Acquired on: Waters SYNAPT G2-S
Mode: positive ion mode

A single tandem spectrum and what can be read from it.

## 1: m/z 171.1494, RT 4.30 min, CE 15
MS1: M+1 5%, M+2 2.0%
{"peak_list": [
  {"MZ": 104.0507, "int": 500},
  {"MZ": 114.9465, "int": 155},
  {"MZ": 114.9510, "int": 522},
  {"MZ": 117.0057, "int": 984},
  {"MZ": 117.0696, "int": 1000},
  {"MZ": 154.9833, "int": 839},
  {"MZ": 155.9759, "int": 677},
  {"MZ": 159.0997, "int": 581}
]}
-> No confident formula. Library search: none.
